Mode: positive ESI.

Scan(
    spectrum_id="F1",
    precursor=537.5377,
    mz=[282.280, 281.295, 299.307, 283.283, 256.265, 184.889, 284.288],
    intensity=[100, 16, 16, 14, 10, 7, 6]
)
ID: Likely N-[2-(hexadecanoylamino)ethyl]hexadecanamide, CCCCCCCCCCCCCCCC(=O)NCCNC(=O)CCCCCCCCCCCCCCC or a close isomer (C34H68N2O2, [M+H]+). Class: Fatty Acyls. Confidence 0.71. It comes off at 574 s.
Assigned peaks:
  281.295 C18H37N2+
  282.280 C18H36NO+
  299.307 C18H39N2O+
Possible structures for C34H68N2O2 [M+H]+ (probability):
  N-[2-(hexadecanoylamino)ethyl]hexadecanamide, CCCCCCCCCCCCCCCC(=O)NCCNC(=O)CCCCCCCCCCCCCCC, p=0.71
  something else, p=0.29

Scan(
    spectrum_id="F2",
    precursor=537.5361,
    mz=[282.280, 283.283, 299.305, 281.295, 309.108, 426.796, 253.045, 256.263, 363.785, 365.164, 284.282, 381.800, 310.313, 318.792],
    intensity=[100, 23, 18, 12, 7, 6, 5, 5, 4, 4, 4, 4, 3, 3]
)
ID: [M+H]+ of C34H68N2O2; a weak lead is N-[2-(hexadecanoylamino)ethyl]hexadecanamide, CCCCCCCCCCCCCCCC(=O)NCCNC(=O)CCCCCCCCCCCCCCC or something close to it. Class: Fatty Acyls. Confidence 0.64. It comes off at 616 s.
Assigned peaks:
  256.263 C16H34NO+
  281.295 C18H37N2+
  282.280 C18H36NO+
  299.305 C18H39N2O+
Possible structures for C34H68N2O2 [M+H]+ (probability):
  N-[2-(hexadecanoylamino)ethyl]hexadecanamide, CCCCCCCCCCCCCCCC(=O)NCCNC(=O)CCCCCCCCCCCCCCC, p=0.64
  something else, p=0.36

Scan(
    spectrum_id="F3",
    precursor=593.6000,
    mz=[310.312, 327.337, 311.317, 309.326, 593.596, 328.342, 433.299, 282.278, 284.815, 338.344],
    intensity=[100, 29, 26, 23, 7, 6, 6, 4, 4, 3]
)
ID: Likely CCCCCCCCCCCCCCCCCC(=O)NCCNC(=O)CCCCCCCCCCCCCCCCC or a close isomer (C38H76N2O2, [M+H]+). Class: Fatty Acyls. Confidence 0.75. It comes off at 580 s.
Assigned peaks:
  282.278 C18H36NO+
  309.326 C20H41N2+
  310.312 C20H40NO+
  327.337 C20H43N2O+
  593.596 C38H77N2O2+ (precursor)
Possible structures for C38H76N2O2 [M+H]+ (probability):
  CCCCCCCCCCCCCCCCCC(=O)NCCNC(=O)CCCCCCCCCCCCCCCCC, p=0.75
  something else, p=0.25

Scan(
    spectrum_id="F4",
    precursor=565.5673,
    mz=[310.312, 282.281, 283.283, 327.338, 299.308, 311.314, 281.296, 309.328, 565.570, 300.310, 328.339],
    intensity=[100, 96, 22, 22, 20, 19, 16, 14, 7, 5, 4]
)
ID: Likely N-[2-(hexadecanoylamino)ethyl]octadecanamide, CCCCCCCCCCCCCCCCCC(=O)NCCNC(=O)CCCCCCCCCCCCCCC or a close isomer (C36H72N2O2, [M+H]+). Class: Fatty Acyls. Confidence 0.73. It comes off at 620 s.
Assigned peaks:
  281.296 C18H37N2+
  282.281 C18H36NO+
  310.312 C20H40NO+
  327.338 C20H43N2O+
  565.570 C36H73N2O2+ (precursor)
Possible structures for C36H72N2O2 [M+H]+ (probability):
  N-[2-(hexadecanoylamino)ethyl]octadecanamide, CCCCCCCCCCCCCCCCCC(=O)NCCNC(=O)CCCCCCCCCCCCCCC, p=0.73
  something else, p=0.27

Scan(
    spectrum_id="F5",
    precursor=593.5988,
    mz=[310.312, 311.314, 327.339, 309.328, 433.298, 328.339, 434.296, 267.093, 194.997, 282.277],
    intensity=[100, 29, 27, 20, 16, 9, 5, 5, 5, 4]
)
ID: Best ion formula, uncertain: C38H77N2O2+. The call may need more than this one scan. It comes off at 617 s.

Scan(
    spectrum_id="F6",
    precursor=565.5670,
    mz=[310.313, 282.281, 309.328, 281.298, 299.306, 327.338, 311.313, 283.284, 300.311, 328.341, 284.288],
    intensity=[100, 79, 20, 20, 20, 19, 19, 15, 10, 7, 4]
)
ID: Best ion formula, uncertain: C36H73N2O2+. The call may need more than this one scan. It comes off at 616 s.

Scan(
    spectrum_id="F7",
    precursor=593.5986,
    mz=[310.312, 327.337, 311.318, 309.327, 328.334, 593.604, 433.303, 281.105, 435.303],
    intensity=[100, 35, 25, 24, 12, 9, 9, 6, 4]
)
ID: Composition C38H77N2O2+; not identified further. It comes off at 613 s.

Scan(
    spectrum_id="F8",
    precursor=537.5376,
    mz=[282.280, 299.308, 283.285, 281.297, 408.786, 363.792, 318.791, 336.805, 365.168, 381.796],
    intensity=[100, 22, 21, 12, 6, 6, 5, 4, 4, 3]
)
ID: [M+H]+ of C34H68N2O2; a weak lead is N-[2-(hexadecanoylamino)ethyl]hexadecanamide, CCCCCCCCCCCCCCCC(=O)NCCNC(=O)CCCCCCCCCCCCCCC or something close to it. Class: Fatty Acyls. This scan alone may not settle the call. Confidence 0.68. It comes off at 647 s.
Assigned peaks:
  282.280 C18H36NO+
Possible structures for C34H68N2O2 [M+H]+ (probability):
  N-[2-(hexadecanoylamino)ethyl]hexadecanamide, CCCCCCCCCCCCCCCC(=O)NCCNC(=O)CCCCCCCCCCCCCCC, p=0.68
  something else, p=0.32

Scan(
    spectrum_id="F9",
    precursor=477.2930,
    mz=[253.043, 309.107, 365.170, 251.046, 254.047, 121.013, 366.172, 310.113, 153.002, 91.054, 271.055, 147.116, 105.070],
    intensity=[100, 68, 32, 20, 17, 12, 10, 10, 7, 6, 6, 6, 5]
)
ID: Small ions: 105.070 C8H9+, 91.054 C7H7+. It comes off at 596 s.

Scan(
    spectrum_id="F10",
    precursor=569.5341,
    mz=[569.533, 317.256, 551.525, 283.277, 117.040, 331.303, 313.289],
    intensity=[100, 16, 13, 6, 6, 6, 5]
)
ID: Reads as inorganic or metal-containing ion. This scan alone may not settle the call. Confidence 0.77. It comes off at 521 s.

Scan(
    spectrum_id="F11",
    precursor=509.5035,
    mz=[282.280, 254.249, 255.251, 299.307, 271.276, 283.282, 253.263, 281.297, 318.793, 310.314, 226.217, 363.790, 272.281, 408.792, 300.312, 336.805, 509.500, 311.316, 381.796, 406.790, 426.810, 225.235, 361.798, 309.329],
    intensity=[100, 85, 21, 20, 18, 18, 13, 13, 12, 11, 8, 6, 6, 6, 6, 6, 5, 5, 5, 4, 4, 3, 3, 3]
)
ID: [M+H]+ of C32H64N2O2; a weak lead is N-[2-(tetradecanoylamino)ethyl]hexadecanamide, CCCCCCCCCCCCCCCC(=O)NCCNC(=O)CCCCCCCCCCCCC or something close to it. This scan alone may not settle the call. Confidence 0.61. It comes off at 651 s.
Assigned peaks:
  226.217 C14H28NO+
  253.263 C16H33N2+
  254.249 C16H32NO+
  282.280 C18H36NO+
  509.500 C32H65N2O2+ (precursor)
Possible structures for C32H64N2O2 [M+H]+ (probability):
  N-[2-(tetradecanoylamino)ethyl]hexadecanamide, CCCCCCCCCCCCCCCC(=O)NCCNC(=O)CCCCCCCCCCCCC, p=0.61
  something else, p=0.39

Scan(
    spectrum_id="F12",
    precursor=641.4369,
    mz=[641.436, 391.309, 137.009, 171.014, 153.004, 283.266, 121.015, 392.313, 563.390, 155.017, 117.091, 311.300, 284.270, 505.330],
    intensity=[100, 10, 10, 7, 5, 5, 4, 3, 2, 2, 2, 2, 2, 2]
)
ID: Losses from the precursor: C6H6 to 563.390. Small ions: 117.091 C6H13O2+. It comes off at 529 s.

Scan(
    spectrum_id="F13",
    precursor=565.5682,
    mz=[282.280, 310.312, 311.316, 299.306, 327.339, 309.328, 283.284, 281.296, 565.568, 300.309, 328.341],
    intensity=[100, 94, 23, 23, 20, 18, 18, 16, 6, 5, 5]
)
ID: Likely N-[2-(hexadecanoylamino)ethyl]octadecanamide, CCCCCCCCCCCCCCCCCC(=O)NCCNC(=O)CCCCCCCCCCCCCCC or a close isomer (C36H72N2O2, [M+H]+). Class: Fatty Acyls. Confidence 0.73. It comes off at 624 s.
Assigned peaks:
  281.296 C18H37N2+
  282.280 C18H36NO+
  299.306 C18H39N2O+
  310.312 C20H40NO+
  565.568 C36H73N2O2+ (precursor)
Possible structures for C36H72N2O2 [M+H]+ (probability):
  N-[2-(hexadecanoylamino)ethyl]octadecanamide, CCCCCCCCCCCCCCCCCC(=O)NCCNC(=O)CCCCCCCCCCCCCCC, p=0.73
  something else, p=0.27

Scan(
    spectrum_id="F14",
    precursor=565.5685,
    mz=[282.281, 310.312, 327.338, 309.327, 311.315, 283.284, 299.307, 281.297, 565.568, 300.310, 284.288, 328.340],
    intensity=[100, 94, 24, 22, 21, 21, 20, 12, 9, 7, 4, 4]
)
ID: Likely N-[2-(hexadecanoylamino)ethyl]octadecanamide, CCCCCCCCCCCCCCCCCC(=O)NCCNC(=O)CCCCCCCCCCCCCCC or a close isomer (C36H72N2O2, [M+H]+). Class: Fatty Acyls. Confidence 0.73. It comes off at 619 s.
Assigned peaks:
  282.281 C18H36NO+
  299.307 C18H39N2O+
  309.327 C20H41N2+
  310.312 C20H40NO+
  327.338 C20H43N2O+
  565.568 C36H73N2O2+ (precursor)
Possible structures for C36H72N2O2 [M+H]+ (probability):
  N-[2-(hexadecanoylamino)ethyl]octadecanamide, CCCCCCCCCCCCCCCCCC(=O)NCCNC(=O)CCCCCCCCCCCCCCC, p=0.73
  something else, p=0.27

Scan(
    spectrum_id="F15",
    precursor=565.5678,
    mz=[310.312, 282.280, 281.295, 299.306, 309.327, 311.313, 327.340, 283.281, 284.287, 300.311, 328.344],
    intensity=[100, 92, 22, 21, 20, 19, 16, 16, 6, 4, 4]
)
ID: Best ion formula, uncertain: C36H73N2O2+. The call may need more than this one scan. Confidence 0.83. It comes off at 614 s.
Assigned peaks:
  281.295 C18H37N2+
  282.280 C18H36NO+
  299.306 C18H39N2O+
  309.327 C20H41N2+
Possible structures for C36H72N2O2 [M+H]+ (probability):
  N-[2-(hexadecanoylamino)ethyl]octadecanamide, CCCCCCCCCCCCCCCCCC(=O)NCCNC(=O)CCCCCCCCCCCCCCC, p=0.11
  CCCCCCCCCCCCCCCC(=O)NCCN(CC)C(=O)CCCCCCCCCCCCCCC (in silico), p=0.05
  something else, p=0.84

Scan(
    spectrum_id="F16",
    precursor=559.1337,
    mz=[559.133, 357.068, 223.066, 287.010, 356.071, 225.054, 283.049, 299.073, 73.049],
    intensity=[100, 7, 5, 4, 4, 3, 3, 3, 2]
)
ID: Reads as siloxane background ion. This scan alone may not settle the call. Confidence 0.93. It comes off at 520 s.

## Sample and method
Acquired on: maXis
Method: C18 positive ESI maXis
Run type: blank
Project: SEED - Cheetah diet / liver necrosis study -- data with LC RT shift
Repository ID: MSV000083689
